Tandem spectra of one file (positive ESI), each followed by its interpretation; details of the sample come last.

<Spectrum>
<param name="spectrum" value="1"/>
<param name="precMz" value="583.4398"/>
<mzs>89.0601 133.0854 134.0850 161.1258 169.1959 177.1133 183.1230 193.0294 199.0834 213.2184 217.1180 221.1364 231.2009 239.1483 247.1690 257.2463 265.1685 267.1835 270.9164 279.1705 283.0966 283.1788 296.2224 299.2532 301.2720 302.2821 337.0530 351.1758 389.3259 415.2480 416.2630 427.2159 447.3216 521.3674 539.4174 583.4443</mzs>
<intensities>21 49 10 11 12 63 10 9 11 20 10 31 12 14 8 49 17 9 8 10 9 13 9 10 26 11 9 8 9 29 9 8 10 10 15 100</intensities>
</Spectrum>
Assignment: Tentatively Polidocanol, CCCCCCCCCCCCOCCOCCOCCOCCOCCOCCOCCOCCOCCO or a related isomer (C30H62O10, [M+H]+). Confidence 0.61. tR 6.7 min.
Peaks:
583.4443: C30H63O10+ (precursor)
539.4174: C28H59O9+ (loss of C2H4O)
521.3674: C27H53O9+ (loss of C3H10O)
389.3259: C22H45O5+
301.2720: C18H37O3+
257.2463: C16H33O2+
247.1690: C16H23O2+
239.1483: C10H23O6+
221.1364: C10H21O5+
177.1133: C8H17O4+
169.1959: C12H25+
133.0854: C6H13O3+
89.0601: C4H9O2+
Structure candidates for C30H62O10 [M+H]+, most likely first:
Polidocanol, CCCCCCCCCCCCOCCOCCOCCOCCOCCOCCOCCOCCOCCO, p=0.61
CCCCCCCCCCCCC(O)COCCOCCOCCOCCOCCOCCOCCOCCO, p=0.04
none of these, p=0.35

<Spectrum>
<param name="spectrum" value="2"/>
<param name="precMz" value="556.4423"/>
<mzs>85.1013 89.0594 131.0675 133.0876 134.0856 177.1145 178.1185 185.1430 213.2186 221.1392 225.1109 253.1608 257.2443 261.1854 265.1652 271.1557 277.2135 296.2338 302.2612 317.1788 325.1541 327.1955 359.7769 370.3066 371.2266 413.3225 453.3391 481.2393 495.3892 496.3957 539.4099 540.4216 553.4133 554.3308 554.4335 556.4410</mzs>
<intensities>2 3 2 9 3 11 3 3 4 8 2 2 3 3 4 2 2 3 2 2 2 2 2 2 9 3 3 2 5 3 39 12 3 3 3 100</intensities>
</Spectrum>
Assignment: The ion is C28H62NO9+. tR 6.7 min.

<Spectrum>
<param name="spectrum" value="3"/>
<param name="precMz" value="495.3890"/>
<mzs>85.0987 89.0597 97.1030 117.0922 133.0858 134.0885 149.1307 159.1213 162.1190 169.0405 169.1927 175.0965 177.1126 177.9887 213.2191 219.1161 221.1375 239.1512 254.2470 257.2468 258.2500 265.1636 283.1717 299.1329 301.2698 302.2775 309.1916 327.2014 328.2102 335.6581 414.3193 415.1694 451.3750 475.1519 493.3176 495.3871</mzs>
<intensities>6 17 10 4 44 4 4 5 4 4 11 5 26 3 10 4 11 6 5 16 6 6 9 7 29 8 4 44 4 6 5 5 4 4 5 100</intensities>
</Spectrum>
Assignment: Likely formula C26H54O8 ([M+H]+, ion C26H55O8+). A better scan would help confirm this. Confidence 0.84. tR 6.7 min.
Peaks:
495.3871: C26H55O8+ (precursor)
327.2014: C14H31O8+
309.1916: C14H29O7+
265.1636: C12H25O6+
257.2468: C16H33O2+
221.1375: C10H21O5+
177.1126: C8H17O4+
175.0965: C8H15O4+
133.0858: C6H13O3+
89.0597: C4H9O2+
Structure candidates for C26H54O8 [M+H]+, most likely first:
Dodecylheptaglycol, CCCCCCCCCCCCOCCOCCOCCOCCOCCOCCOCCO, p=0.31
CCCCCCOCCOCCOCCOCCOCCOCCOCCOCCCCCC, p=0.05
CCCCCCCOCCOCCOCCOCCOCCOCCOCCOCCCCC, p=0.03
CCCCCCCC(CCCC)OCCOCCOCCOCCOCCOCCOCCO, p=0.03
none of these, p=0.58

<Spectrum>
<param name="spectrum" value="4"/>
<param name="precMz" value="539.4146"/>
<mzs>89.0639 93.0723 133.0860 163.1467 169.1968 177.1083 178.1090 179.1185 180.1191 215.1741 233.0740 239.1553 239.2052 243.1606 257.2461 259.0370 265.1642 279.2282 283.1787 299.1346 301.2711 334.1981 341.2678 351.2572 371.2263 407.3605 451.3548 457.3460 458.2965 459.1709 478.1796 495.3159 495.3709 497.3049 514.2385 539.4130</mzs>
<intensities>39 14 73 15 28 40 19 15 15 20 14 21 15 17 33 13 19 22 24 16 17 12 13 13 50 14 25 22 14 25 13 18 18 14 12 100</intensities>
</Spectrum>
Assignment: The ion is C28H59O9+. A better scan would help confirm this. Some main peaks are unassigned, so the spectrum may be mixed. tR 6.7 min.

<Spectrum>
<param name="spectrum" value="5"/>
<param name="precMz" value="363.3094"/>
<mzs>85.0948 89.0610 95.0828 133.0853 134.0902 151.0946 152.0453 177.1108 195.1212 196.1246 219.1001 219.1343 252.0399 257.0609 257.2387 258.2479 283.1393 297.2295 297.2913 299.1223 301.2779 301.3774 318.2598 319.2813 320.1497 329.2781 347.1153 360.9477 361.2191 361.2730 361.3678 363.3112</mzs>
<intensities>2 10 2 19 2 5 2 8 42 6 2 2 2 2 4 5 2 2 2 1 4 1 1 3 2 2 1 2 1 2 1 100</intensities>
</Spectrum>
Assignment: Likely 3,6,9,12-Tetraoxatetracosan-1-ol, CCCCCCCCCCCCOCCOCCOCCOCCO or a close isomer (C20H42O5, [M+H]+). Confidence 0.75. tR 6.7 min.
Peaks:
363.3112: C20H43O5+ (precursor)
319.2813: C18H39O4+ (loss of C2H4O)
195.1212: C8H19O5+
Structure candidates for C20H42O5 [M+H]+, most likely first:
3,6,9,12-Tetraoxatetracosan-1-ol, CCCCCCCCCCCCOCCOCCOCCOCCO, p=0.43
none of these, p=0.57

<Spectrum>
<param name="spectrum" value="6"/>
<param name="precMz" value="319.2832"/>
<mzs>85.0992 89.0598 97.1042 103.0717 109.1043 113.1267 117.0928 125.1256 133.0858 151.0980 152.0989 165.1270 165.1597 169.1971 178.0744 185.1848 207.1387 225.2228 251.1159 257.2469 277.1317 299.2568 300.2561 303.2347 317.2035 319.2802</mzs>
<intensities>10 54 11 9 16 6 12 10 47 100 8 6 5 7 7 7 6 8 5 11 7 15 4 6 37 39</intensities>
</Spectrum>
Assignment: The ion is C18H39O4+. A better scan would help confirm this. tR 6.7 min.

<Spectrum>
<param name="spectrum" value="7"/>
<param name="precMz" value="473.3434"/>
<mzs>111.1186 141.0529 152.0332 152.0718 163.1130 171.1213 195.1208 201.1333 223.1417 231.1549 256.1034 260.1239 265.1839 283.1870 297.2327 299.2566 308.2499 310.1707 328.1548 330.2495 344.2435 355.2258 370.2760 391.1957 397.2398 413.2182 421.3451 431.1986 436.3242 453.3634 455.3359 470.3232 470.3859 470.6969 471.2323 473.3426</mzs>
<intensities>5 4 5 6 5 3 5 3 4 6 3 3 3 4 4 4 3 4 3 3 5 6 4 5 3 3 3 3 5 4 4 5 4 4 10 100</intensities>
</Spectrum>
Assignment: The ion is C24H50NaO7+. Another ion of the same compound would help confirm this. tR 6.7 min.

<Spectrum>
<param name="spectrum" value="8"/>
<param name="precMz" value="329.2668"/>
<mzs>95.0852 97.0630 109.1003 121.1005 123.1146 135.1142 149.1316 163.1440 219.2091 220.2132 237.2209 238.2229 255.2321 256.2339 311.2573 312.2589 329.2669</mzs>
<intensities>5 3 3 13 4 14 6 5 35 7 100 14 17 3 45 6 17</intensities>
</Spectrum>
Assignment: A weak lead: MG 16:1, C19H36O4, [M+H]+. Confidence 0.65. tR 6.7 min.
Peaks:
329.2669: C19H37O4+ (precursor)
311.2573: C19H35O3+ (loss of H2O)
255.2321: C16H31O2+ (loss of C3H6O2)
237.2209: C16H29O+ (loss of C3H8O3)
219.2091: C16H27+
149.1316: C11H17+
121.1005: C9H13+
95.0852: C7H11+

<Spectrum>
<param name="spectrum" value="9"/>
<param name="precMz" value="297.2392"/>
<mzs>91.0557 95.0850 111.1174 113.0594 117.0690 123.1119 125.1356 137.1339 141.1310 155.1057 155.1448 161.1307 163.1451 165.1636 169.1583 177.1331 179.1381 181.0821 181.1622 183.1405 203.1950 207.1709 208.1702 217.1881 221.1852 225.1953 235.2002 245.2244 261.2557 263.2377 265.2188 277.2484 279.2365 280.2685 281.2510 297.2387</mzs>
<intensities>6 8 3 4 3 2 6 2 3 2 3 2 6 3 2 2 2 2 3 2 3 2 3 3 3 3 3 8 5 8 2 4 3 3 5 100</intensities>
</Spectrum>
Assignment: By mass alone: 95.0850 C7H11+. No formula scored well. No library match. tR 6.7 min.

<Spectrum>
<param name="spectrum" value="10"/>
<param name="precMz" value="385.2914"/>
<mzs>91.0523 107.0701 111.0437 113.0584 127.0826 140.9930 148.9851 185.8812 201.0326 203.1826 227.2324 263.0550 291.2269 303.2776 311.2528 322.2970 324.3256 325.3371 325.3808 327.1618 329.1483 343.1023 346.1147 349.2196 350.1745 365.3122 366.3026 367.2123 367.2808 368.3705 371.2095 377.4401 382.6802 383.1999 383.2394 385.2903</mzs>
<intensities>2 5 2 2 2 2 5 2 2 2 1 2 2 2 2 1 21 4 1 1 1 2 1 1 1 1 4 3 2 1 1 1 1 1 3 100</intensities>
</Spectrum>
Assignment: Tentative composition C20H42NaO5+. Another ion of the same compound would help confirm this. tR 6.7 min.

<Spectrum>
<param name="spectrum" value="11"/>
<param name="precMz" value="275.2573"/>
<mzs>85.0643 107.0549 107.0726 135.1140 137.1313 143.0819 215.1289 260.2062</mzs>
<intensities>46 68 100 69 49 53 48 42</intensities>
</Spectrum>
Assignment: The ion is C16H35O3+. A better scan would help confirm this. tR 6.7 min.

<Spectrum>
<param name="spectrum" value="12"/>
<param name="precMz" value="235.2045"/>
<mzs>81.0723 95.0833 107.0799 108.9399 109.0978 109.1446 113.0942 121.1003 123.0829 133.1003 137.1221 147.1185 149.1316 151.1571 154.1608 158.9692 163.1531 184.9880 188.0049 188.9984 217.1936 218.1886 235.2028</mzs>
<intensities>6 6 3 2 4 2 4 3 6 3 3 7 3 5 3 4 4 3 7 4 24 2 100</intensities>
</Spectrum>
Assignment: Losses from the precursor: H2O to 217.1936. Ranked ion formulas (unconfirmed): C16H27O+, score 0.65. Under C16H27O+: assigned ions: 217.1936 C16H25+, 149.1316 C11H17+, 133.1003 C10H13+, 121.1003 C9H13+. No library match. tR 6.8 min.

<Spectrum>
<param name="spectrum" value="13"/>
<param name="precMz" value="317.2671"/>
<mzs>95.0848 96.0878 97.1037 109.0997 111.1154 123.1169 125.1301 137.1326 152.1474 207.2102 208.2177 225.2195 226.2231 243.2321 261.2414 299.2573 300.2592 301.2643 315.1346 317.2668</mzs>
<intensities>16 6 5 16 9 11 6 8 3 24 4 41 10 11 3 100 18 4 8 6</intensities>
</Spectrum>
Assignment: Likely the lipid MG 15:0 (C18H36O4, [M+H]+). Confidence 0.80. tR 6.8 min.
Peaks:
317.2668: C18H37O4+ (precursor)
299.2573: C18H35O3+ (loss of H2O)
243.2321: C15H31O2+ (loss of C3H6O2)
225.2195: C15H29O+ (loss of C3H8O3)
207.2102: C15H27+
137.1326: C10H17+
123.1169: C9H15+
111.1154: C8H15+
109.0997: C8H13+
95.0848: C7H11+

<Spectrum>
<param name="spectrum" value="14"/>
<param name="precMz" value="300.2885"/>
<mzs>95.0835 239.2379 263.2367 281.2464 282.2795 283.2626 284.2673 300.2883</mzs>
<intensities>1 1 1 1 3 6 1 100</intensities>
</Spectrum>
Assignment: Tentatively Palmitoylethanolamide, CCCCCCCCCCCCCCCC(=O)NCCO or a related isomer (C18H37NO2, [M+H]+). Confidence 0.70. tR 6.8 min.
Peaks:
300.2883: C18H38NO2+ (precursor)
283.2626: C18H35O2+ (loss of NH3)
282.2795: C18H36NO+ (loss of H2O)
239.2379: C16H31O+ (loss of C2H7NO)
Structure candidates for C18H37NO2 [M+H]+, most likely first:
Palmitoylethanolamide, CCCCCCCCCCCCCCCC(=O)NCCO, p=0.70
2-aminoethyl hexadecanoate, CCCCCCCCCCCCCCCC(=O)OCCN, p=0.04
none of these, p=0.26

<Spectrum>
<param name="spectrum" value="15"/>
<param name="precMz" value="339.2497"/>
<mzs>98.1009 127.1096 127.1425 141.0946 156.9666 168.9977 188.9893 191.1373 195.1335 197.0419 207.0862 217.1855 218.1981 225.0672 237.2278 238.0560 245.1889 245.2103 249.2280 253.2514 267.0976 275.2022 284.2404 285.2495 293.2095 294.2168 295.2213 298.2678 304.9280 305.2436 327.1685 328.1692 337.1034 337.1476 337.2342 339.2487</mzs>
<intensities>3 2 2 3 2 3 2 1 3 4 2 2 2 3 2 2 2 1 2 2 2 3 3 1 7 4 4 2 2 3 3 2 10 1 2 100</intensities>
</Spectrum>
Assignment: Losses from the precursor: C2H6O to 293.2095, C3H2O3 to 253.2514. No formula scored well. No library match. tR 6.8 min.

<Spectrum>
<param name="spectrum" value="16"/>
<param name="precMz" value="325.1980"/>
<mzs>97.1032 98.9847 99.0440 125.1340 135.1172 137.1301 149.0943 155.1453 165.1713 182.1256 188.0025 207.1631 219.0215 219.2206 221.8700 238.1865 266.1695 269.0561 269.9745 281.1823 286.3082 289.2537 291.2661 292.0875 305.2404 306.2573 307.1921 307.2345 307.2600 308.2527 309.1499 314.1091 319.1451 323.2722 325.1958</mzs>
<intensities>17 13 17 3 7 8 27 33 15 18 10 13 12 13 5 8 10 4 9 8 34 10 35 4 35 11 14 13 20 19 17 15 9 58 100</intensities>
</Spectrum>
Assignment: The ion is C16H30NaO5+. Another ion of the same compound would help confirm this. Some main peaks are unassigned, so the spectrum may be mixed. tR 6.8 min.

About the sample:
Organism: Homo sapiens
Mass spectrometer: maXis
Preparation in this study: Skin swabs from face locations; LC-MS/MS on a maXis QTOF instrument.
Treatment: Colgate facial cleanser
Time: day 14, 84 hours after use
Material: facial skin swab
Dataset: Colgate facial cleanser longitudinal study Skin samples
